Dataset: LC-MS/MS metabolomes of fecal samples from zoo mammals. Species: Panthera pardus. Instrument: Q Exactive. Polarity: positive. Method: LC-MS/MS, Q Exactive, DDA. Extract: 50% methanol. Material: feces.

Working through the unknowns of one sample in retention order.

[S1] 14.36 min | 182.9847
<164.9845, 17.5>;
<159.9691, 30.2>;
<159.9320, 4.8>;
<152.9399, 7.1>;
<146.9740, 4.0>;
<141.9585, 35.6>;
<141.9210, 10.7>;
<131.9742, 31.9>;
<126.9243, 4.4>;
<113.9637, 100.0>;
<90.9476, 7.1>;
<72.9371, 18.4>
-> Likely inorganic or metal-containing ion. Confidence 0.80.

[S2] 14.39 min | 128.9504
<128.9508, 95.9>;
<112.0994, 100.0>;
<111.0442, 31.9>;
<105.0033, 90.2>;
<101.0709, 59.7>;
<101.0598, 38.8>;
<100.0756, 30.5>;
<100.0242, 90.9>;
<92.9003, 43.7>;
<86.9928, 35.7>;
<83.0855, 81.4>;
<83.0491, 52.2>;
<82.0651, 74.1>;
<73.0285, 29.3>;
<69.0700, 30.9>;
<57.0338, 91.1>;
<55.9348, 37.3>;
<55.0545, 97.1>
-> Probably not a sample metabolite as such: iron adduct ion, FeC2H3NO2+. A better scan would help confirm this. Confidence 0.95.

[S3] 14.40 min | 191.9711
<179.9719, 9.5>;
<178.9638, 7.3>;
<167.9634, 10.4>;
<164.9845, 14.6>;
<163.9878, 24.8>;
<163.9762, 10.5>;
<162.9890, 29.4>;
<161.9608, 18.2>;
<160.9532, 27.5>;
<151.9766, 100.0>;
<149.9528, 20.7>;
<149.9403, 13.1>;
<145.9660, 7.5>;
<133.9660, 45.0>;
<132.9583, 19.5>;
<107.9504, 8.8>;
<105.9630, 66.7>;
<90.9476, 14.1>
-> Likely inorganic or metal-containing ion. Confidence 0.80.
